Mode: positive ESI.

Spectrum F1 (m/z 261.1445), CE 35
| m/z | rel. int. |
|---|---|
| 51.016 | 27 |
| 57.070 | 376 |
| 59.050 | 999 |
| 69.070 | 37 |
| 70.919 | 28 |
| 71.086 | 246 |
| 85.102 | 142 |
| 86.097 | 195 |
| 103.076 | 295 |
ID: Ion C11H21N2O5+, likely [M+H]+ of C11H20N2O5; structure open. The spectrum may be mixed. It comes off at 364 s.
Possible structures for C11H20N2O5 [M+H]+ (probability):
- Isoleucylglutamate, CCC(C)C(N)C(=O)NC(CCC(=O)O)C(=O)O, p=15%
- Leu-Glu, CC(C)CC(N)C(=O)NC(CCC(=O)O)C(=O)O, p=14%
- something else, p=71%

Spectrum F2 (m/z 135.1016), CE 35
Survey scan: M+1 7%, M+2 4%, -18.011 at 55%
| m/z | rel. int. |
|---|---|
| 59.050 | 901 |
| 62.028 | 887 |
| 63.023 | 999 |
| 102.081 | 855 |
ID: Ion C6H15O3+, likely [M+H]+ of C6H14O3; structure open. It comes off at 364 s.

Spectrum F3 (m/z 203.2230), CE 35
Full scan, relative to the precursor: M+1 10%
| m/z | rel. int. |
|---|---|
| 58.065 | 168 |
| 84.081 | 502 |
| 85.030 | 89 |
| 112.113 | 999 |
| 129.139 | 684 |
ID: Spermine, NCCCNCCCCNCCCN; C10H26N4, [M+H]+. No standard was run. Likely class: Organonitrogen compounds. It comes off at 364 s.
Possible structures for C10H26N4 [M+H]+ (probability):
- Spermine, NCCCNCCCCNCCCN, p=92%
- something else, p=8%

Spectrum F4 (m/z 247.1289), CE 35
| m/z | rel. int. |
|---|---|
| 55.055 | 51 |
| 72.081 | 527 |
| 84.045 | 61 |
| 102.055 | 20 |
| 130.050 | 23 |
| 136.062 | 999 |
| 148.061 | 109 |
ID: Best ion formula, uncertain: C10H19N2O5+. This scan alone may not settle the call. The spectrum may be mixed. It comes off at 365 s.

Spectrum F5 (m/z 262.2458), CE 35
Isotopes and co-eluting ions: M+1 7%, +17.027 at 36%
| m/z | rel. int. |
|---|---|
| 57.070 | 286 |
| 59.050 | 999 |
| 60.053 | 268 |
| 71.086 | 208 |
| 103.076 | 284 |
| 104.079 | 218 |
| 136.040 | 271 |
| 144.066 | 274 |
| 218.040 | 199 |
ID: Best ion formula, uncertain: C15H33O3+. The selected precursor is its M+1 isotope peak. It comes off at 366 s.

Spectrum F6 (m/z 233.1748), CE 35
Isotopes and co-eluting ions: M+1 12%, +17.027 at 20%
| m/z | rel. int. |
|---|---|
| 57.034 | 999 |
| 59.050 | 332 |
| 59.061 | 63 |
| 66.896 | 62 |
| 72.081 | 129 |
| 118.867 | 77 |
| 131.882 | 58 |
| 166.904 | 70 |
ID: Ion formula C12H25O4+; adduct and structure open. This scan alone may not settle the call. It comes off at 367 s.

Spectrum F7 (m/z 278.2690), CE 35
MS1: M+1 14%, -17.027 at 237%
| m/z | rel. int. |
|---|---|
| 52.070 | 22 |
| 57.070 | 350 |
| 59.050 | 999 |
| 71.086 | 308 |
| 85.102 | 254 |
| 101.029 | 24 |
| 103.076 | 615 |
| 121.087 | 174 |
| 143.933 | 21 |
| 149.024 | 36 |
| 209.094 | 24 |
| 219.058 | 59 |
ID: [M+NH4]+ of C15H32O3; a weak lead is 1-[2-(2-methoxyethoxy)ethoxy]decane, CCCCCCCCCCOCCOCCOC or something close to it. Likely class: Organooxygen compounds. It comes off at 367 s.
Possible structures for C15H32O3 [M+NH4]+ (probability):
- 1-[2-(2-methoxyethoxy)ethoxy]decane, CCCCCCCCCCOCCOCCOC, p=52%
- 2-(1-decoxypropan-2-yloxy)ethanol, CCCCCCCCCCOCC(C)OCCO, p=4%
- something else, p=44%

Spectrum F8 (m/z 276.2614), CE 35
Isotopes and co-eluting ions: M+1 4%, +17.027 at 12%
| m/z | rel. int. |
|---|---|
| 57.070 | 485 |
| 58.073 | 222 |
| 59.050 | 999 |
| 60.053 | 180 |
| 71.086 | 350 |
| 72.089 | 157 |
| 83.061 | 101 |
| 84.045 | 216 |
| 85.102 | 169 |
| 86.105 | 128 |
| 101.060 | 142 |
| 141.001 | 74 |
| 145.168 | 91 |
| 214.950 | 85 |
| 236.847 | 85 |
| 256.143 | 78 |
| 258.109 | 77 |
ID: Ion C16H35O3+, likely [M+H]+ of C16H34O3; structure open. The selected precursor is its M+1 isotope peak. It comes off at 367 s.

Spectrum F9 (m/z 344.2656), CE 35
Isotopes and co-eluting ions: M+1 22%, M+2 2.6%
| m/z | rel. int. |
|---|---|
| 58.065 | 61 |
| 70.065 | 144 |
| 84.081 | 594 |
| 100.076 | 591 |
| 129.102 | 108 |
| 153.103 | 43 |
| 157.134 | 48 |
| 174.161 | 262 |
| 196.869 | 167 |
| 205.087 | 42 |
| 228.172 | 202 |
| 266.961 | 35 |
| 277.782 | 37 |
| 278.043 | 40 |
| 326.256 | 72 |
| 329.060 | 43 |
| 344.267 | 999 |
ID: Neutral losses: H2O to 326.256. It comes off at 368 s.

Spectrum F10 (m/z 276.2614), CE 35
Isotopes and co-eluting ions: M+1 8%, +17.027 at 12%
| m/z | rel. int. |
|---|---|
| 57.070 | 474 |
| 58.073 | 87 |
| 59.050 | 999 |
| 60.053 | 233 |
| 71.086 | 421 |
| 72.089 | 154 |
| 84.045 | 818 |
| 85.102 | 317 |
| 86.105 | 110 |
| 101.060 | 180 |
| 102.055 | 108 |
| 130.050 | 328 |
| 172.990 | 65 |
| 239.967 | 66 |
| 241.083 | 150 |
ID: Ion C16H35O3+, likely [M+H]+ of C16H34O3; structure open. The selected precursor is its M+1 isotope peak. It comes off at 372 s.

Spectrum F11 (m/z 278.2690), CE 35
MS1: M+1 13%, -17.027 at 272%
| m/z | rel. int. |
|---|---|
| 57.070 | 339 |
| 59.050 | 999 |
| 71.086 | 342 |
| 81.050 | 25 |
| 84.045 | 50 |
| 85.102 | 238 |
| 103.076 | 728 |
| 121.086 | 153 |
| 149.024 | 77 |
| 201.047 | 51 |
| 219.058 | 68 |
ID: [M+NH4]+ of C15H32O3; a weak lead is 1-[2-(2-methoxyethoxy)ethoxy]decane, CCCCCCCCCCOCCOCCOC or something close to it. It comes off at 372 s.
Possible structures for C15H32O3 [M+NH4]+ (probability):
- 1-[2-(2-methoxyethoxy)ethoxy]decane, CCCCCCCCCCOCCOCCOC, p=52%
- 2-(1-decoxypropan-2-yloxy)ethanol, CCCCCCCCCCOCC(C)OCCO, p=4%
- something else, p=44%

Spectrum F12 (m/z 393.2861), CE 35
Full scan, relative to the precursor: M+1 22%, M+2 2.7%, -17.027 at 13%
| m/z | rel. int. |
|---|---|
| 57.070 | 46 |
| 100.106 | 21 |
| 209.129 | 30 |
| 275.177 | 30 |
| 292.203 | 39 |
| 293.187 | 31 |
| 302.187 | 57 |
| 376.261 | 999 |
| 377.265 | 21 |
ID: Neutral losses: NH3 to 376.261. Tentatively CC(C)(C)C(=O)Nc1cc(NC(=O)C(C)(C)C)cc(NC(=O)C(C)(C)C)c1 (C21H33N3O3, [M+NH4]+). It comes off at 374 s.
Possible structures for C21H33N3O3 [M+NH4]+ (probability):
- CC(C)(C)C(=O)Nc1cc(NC(=O)C(C)(C)C)cc(NC(=O)C(C)(C)C)c1, p=65%
- N-[3,5-bis(2-methylbutanoylamino)phenyl]-2-methylbutanamide, CCC(C)C(=O)Nc1cc(NC(=O)C(C)CC)cc(NC(=O)C(C)CC)c1, p=5%
- something else, p=30%

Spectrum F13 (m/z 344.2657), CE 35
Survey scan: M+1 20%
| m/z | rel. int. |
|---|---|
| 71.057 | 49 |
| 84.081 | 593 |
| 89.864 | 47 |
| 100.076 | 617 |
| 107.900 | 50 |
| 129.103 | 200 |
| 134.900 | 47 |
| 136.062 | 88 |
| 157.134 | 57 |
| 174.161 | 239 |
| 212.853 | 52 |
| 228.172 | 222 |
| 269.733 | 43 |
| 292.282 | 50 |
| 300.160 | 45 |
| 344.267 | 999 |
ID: No annotation. It comes off at 374 s.

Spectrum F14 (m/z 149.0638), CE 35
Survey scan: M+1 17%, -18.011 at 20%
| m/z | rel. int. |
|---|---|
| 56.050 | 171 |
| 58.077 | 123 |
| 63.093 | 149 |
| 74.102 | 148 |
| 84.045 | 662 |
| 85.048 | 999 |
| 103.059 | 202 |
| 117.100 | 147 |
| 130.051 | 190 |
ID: Neutral losses: CH2O2 to 103.059, CH2O2 + H2O to 85.048. Ion formula C5H10NO4+; adduct and structure open. The selected precursor is its M+1 isotope peak. It comes off at 374 s.

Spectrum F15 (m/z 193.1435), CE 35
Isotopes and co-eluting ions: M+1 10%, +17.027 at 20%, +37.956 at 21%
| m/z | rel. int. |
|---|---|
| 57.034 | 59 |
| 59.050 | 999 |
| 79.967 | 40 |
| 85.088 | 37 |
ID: Ion C9H21O4+, likely [M+H]+ of C9H20O4; structure open. It comes off at 375 s.
Possible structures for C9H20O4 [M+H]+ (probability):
- 2-[2-(2-hydroxypropoxy)propoxy]propan-1-ol, CC(O)COC(C)COC(C)CO, p=30%
- CC(CO)OCCCOCCCO (in silico), p=3%
- something else, p=67%

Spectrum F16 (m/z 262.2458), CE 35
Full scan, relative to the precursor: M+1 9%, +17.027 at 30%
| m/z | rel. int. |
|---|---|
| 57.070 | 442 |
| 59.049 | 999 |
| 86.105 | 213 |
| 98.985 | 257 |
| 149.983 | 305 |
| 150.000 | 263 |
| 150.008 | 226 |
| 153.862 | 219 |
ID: Ion formula C15H33O3+; adduct and structure open. The selected precursor is its M+1 isotope peak. It comes off at 375 s.

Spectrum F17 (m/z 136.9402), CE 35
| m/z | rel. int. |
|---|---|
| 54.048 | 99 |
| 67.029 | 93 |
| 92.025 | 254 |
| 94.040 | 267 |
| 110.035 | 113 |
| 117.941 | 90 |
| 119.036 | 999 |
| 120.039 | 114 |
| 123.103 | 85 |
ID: Unknown. It comes off at 376 s.

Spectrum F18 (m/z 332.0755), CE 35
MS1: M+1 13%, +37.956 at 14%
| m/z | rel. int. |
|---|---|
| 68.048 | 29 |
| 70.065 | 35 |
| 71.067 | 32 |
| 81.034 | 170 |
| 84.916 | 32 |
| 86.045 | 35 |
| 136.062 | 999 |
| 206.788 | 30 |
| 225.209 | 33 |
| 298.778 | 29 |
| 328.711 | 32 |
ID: Likely Deoxyadenosine monophosphate, Nc1ncnc2c1ncn2C1CC(O)C(COP(=O)(O)O)O1 (C10H14N5O6P, [M+H]+). It comes off at 376 s.
Possible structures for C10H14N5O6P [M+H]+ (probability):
- Deoxyadenosine monophosphate, Nc1ncnc2c1ncn2C1CC(O)C(COP(=O)(O)O)O1, p=87%
- something else, p=13%

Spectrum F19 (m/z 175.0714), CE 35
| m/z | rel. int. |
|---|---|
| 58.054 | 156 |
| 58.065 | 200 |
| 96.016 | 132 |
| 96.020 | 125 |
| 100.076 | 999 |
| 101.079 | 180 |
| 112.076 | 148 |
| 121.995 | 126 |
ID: Best ion formula, uncertain: C6H11N2O4+. The spectrum may be mixed. It comes off at 376 s.

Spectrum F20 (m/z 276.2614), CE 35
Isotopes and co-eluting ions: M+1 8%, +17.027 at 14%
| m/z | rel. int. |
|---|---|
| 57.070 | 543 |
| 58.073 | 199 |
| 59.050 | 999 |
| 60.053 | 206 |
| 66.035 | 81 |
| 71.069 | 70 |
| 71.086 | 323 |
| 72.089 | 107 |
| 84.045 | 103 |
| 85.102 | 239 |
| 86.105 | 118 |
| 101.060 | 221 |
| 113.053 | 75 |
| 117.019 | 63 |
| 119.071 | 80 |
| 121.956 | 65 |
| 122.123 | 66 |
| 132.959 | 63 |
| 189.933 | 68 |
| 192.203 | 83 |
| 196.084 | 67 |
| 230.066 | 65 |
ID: Ion C16H35O3+, likely [M+H]+ of C16H34O3; structure open. The selected precursor is its M+1 isotope peak. It comes off at 378 s.

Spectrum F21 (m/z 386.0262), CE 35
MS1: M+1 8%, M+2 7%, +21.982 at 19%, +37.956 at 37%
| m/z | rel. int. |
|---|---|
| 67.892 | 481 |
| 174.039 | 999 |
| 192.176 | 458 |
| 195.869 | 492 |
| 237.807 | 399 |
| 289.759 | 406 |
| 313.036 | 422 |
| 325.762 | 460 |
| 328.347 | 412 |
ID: Ion formula C10H14KN5O7P+; adduct and structure open. This ion alone may not settle the call. Much of the strong signal is not assigned to this ion. It comes off at 378 s.

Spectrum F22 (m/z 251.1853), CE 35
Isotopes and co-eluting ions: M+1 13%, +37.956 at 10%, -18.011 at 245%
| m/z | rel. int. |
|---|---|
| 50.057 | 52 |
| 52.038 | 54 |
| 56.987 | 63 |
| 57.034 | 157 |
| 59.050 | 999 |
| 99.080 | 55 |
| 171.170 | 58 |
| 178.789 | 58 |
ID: [M+H]+ of C12H26O5; a weak lead is Tetrapropylene glycol, CC(O)COC(C)COC(C)COC(C)CO or something close to it. It comes off at 378 s.
Possible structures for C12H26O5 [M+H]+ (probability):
- Tetrapropylene glycol, CC(O)COC(C)COC(C)COC(C)CO, p=28%
- CC(O)COCC(C)OC(C)COCC(C)O, p=5%
- 1-[2-[2-(2-hydroxypropoxy)propoxy]propoxy]propan-2-ol, CC(O)COCC(C)OCC(C)OCC(C)O, p=4%
- CC(O)COC(C)COCC(C)OCC(C)O, p=4%
- something else, p=59%

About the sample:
Organism or sample type: Vibrio cholerae
Acquired on: Thermo Fusion Orbitrap
Material: bacterial cells
Method: hilic pos
Strain: N16961 background
Run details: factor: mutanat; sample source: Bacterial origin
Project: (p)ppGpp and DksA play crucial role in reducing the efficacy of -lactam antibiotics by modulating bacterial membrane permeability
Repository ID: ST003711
